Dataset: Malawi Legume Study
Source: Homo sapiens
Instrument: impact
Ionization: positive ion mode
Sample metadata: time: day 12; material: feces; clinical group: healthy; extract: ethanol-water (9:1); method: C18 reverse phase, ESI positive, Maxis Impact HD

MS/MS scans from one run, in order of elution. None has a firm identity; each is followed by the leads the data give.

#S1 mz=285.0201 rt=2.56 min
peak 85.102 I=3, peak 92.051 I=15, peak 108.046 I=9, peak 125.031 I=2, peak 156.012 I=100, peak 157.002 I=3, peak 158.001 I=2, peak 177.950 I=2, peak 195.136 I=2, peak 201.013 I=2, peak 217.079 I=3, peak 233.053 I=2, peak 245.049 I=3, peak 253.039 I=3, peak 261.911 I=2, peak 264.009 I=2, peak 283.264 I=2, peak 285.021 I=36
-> [M+H]+ of C10H9ClN4O2S, probably Sulfachloropyridazine, Nc1ccc(S(=O)(=O)Nc2ccc(Cl)nn2)cc1. Class: Benzene and substituted derivatives.
Candidates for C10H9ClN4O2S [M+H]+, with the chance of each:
  0.72 Sulfachloropyridazine, Nc1ccc(S(=O)(=O)Nc2ccc(Cl)nn2)cc1
  0.09 Sulfaclozine, Nc1ccc(S(=O)(=O)Nc2cncc(Cl)n2)cc1
  0.19 none of these
Fragment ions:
  285.021 precursor
  156.012 C6H6NO2S+ (piece *S(=O)(=O)c1ccc(N)cc1)
  108.046 C6H6NO+
  92.051 C6H6N+ (piece *c1ccc(N)cc1)

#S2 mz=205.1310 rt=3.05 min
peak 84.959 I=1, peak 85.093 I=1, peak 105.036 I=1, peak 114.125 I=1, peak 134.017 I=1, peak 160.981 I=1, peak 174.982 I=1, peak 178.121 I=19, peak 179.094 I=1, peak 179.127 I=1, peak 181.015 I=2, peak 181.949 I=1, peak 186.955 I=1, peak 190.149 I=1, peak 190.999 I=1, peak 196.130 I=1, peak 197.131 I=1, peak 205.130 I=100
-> Composition C10H18N2NaO+; not identified further. A better scan would help confirm this.
Fragment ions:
  205.130 precursor
  178.121 C9H17NNaO+ (loss of HCN)

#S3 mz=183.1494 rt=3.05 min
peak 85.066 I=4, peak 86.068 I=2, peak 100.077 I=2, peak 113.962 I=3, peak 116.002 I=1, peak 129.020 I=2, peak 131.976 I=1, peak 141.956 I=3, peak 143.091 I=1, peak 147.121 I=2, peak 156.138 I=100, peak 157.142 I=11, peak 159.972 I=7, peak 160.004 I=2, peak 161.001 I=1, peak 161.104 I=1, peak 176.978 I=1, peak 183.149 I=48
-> Likely formula C10H18N2O ([M+H]+, ion C10H19N2O+).
Fragment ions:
  183.149 precursor
  156.138 C9H18NO+ (loss of HCN)
  85.066 C5H9O+ (loss of C5H10N2)

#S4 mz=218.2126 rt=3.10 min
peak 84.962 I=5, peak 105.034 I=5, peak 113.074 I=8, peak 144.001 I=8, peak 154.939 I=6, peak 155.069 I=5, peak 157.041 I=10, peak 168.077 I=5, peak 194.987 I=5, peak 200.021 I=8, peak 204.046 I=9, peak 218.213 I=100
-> Tentative composition C12H28NO2+. A better scan would help confirm this.

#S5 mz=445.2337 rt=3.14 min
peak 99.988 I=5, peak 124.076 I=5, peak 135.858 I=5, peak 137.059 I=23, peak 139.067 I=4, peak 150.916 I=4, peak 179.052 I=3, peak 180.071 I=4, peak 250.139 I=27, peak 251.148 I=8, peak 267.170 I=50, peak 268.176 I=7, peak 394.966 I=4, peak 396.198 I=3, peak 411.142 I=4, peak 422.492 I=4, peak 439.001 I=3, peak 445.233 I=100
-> Tentative composition C24H33N2O6+.
Candidates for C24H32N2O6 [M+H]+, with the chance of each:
  0.39 JBIR-94, COc1cc(CCC(=O)NCCCCNC(=O)CCc2ccc(O)c(OC)c2)ccc1O
  0.61 none of these
Fragment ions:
  445.233 precursor
  268.176 C11H26NO6+
  267.170 C14H23N2O3+
  251.148 C11H23O6+
  137.059 C8H9O2+
  124.076 C7H10NO+

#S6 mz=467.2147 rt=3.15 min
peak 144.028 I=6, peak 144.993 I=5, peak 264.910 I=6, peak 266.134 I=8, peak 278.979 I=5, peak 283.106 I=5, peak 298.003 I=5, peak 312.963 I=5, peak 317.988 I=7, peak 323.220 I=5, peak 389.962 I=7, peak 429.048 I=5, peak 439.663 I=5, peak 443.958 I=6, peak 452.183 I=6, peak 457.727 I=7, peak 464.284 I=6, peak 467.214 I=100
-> Tentative composition C24H32N2NaO6+. Another ion of the same compound would help confirm this.

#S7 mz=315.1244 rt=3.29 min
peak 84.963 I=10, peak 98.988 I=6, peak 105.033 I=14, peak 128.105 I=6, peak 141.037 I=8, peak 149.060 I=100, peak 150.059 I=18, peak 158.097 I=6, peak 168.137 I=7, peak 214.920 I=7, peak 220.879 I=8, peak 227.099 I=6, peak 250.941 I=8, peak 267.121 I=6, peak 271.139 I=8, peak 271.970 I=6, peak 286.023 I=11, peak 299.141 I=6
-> Tentatively Diethylene glycol dibenzoate, O=C(OCCOCCOC(=O)c1ccccc1)c1ccccc1 or a related isomer (C18H18O5, [M+H]+).
Candidates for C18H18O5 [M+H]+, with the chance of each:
  0.45 Diethylene glycol dibenzoate, O=C(OCCOCCOC(=O)c1ccccc1)c1ccccc1
  0.55 none of these
Fragment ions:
  149.060 C9H9O2+
  105.033 C7H5O+

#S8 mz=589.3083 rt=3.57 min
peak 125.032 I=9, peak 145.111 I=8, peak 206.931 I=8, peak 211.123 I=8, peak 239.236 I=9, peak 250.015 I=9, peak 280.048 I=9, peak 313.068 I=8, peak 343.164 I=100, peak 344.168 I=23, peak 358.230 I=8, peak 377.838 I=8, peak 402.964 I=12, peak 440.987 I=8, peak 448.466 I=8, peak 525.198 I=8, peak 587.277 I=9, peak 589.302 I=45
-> Likely formula C33H40N4O6 ([M+H]+, ion C33H41N4O6+). Class: Tetrapyrroles and derivatives. A better scan would help confirm this.
Candidates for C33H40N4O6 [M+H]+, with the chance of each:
  0.47 C=CC1=C(C)C(CC2=NC(=Cc3[nH]c(CC4NC(=O)C(C)=C4CC)c(C)c3CCC(=O)O)C(CCC(=O)O)=C2C)NC1=O
  0.53 none of these
Fragment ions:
  589.302 precursor
  358.230 C24H28N3+
  211.123 C14H15N2+

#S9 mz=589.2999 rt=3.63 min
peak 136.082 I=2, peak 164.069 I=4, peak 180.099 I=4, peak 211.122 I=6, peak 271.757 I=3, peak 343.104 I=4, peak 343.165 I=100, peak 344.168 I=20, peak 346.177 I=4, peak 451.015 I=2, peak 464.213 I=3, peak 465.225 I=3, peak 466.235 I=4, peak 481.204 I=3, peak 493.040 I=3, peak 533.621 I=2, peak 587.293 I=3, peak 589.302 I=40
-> Likely formula C33H40N4O6 ([M+H]+, ion C33H41N4O6+). Class: Tetrapyrroles and derivatives.
Candidates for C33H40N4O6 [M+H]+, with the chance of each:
  0.49 C=CC1=C(C)C(CC2=NC(=Cc3[nH]c(CC4NC(=O)C(C)=C4CC)c(C)c3CCC(=O)O)C(CCC(=O)O)=C2C)NC1=O
  0.05 C=CC1=C(C)C(=O)NC1CC1=NC(=Cc2[nH]c(CC3NC(=O)C(CC)=C3C)c(C)c2CCC(=O)O)C(CCC(=O)O)=C1C
  0.46 none of these
Fragment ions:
  589.302 precursor
  211.122 C14H15N2+

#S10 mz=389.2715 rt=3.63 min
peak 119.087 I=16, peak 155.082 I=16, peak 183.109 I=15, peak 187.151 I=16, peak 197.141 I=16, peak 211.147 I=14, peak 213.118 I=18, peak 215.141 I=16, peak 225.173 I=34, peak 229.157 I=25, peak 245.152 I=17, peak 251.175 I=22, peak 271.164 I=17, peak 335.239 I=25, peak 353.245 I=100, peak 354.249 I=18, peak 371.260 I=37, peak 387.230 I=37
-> Composition C24H37O4+; not identified further. A better scan would help confirm this.

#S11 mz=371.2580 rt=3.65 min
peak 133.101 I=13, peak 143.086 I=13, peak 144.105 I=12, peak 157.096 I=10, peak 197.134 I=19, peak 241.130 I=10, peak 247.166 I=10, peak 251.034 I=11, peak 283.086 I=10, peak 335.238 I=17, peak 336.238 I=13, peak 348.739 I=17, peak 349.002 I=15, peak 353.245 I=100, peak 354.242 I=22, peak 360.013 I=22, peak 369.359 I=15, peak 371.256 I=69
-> Composition C24H35O3+; not identified further.

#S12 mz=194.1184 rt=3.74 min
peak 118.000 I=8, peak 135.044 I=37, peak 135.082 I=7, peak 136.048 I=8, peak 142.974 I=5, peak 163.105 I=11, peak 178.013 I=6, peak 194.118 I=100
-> Tentative composition C11H16NO2+.
Fragment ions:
  194.118 precursor
  135.082 C9H11O+ (loss of C2H5NO)
  135.044 C8H7O2+ (loss of C3H9N)

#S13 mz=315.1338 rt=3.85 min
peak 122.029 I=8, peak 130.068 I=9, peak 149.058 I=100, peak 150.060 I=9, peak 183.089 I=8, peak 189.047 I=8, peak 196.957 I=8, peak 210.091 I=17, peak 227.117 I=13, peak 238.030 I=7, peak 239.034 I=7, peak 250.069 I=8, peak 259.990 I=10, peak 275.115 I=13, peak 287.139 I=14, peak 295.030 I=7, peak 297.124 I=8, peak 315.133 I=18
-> Tentative composition C17H19N2O4+. Some main peaks are unassigned, so the spectrum may be mixed.

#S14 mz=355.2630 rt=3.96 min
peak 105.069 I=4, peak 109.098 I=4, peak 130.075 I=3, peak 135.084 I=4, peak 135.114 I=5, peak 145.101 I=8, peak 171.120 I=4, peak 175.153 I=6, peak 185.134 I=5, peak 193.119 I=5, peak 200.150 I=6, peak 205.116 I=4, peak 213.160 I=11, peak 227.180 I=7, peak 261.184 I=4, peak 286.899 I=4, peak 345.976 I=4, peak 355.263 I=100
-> Tentative composition C24H35O2+.

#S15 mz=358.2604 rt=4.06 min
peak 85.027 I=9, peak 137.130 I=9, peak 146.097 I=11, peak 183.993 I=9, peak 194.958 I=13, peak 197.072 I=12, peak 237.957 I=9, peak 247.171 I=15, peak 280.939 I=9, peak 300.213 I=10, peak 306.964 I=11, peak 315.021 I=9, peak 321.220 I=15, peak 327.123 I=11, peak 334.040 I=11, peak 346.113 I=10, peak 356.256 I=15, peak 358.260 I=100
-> Tentative composition C19H36NO5+. A better scan would help confirm this.

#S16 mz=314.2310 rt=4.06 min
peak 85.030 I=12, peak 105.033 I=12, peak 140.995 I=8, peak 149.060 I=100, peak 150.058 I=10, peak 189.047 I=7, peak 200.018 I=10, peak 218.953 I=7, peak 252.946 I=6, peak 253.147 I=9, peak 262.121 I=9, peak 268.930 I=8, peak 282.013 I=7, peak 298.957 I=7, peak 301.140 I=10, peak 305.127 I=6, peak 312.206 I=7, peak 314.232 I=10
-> Composition C17H32NO4+; not identified further. A better scan would help confirm this.
Fragment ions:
  314.232 precursor
  149.060 C9H9O2+
  105.033 C7H5O+

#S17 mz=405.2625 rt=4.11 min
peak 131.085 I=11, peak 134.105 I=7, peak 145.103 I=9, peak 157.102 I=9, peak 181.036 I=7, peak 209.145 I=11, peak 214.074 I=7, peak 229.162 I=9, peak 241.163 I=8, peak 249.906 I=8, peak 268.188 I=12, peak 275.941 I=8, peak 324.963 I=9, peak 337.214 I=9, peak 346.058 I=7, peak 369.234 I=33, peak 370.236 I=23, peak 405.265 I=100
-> Tentative composition C24H37O5+. A better scan would help confirm this.

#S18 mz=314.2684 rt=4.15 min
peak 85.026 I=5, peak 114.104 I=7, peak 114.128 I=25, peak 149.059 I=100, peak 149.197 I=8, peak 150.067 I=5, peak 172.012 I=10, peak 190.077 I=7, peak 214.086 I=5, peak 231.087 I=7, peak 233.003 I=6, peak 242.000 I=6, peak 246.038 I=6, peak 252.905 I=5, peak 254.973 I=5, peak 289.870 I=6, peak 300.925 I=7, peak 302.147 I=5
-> Tentative composition C18H36NO3+.

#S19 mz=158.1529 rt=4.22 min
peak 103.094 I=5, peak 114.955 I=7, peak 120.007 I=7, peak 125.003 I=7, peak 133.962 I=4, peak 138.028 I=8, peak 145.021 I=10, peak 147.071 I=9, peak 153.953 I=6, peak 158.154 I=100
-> Tentative composition C9H20NO+. A better scan would help confirm this.

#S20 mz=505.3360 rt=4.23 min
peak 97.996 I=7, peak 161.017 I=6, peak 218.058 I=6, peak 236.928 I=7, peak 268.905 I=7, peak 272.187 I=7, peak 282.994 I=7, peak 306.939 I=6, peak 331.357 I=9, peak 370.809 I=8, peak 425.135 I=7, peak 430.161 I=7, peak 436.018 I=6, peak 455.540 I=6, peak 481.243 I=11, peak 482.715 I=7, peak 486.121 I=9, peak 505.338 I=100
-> Composition C24H50NaO9+; not identified further. Another ion of the same compound would help confirm this.

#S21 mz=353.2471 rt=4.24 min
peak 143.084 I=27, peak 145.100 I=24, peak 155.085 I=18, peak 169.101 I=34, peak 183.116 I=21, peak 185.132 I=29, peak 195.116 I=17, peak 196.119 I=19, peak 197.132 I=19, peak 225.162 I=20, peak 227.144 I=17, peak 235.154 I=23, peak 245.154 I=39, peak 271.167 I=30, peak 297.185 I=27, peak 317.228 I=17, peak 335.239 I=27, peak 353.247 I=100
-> Composition C24H33O2+; not identified further. A better scan would help confirm this.
Fragment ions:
  353.247 precursor
  335.239 C24H31O+ (loss of H2O)
  317.228 C24H29+ (loss of 2 H2O)
  297.185 C20H25O2+ (loss of C4H8)
  245.154 C16H21O2+
  227.144 C16H19O+
  197.132 C15H17+
  195.116 C15H15+
  185.132 C14H17+
  183.116 C14H15+
  169.101 C13H13+
  155.085 C12H11+

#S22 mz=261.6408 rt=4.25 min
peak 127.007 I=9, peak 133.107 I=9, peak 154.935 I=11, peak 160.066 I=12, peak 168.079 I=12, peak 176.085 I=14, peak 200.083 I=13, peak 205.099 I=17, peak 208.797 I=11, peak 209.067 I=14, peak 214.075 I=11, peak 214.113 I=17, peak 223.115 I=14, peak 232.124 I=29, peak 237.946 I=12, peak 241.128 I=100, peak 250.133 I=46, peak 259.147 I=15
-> Unknown.

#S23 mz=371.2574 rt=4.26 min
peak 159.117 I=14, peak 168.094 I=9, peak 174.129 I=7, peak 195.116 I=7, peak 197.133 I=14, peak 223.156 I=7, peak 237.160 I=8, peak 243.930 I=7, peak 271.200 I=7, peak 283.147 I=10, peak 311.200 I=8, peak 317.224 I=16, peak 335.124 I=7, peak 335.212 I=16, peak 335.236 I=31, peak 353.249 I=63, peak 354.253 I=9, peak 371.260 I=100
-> Tentative composition C24H35O3+.
Fragment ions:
  371.260 precursor
  353.249 C24H33O2+ (loss of H2O)
  335.236 C24H31O+ (loss of 2 H2O)
  311.200 C21H27O2+ (loss of C3H8O)
  197.133 C15H17+
  159.117 C12H15+

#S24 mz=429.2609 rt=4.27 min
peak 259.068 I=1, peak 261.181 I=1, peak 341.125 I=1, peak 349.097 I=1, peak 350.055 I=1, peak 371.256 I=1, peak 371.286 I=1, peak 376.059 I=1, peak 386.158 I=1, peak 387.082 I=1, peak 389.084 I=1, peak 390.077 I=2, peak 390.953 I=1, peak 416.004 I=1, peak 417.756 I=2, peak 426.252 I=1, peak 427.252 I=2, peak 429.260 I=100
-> Tentative composition C24H38NaO5+. A better scan would help confirm this.

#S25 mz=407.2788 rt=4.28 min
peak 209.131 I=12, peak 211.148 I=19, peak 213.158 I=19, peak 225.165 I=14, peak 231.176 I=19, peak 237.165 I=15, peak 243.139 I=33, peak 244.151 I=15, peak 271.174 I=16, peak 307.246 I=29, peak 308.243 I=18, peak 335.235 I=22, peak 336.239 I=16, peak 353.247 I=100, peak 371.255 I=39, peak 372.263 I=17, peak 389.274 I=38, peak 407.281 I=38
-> Likely formula C24H38O5 ([M+H]+, ion C24H39O5+).
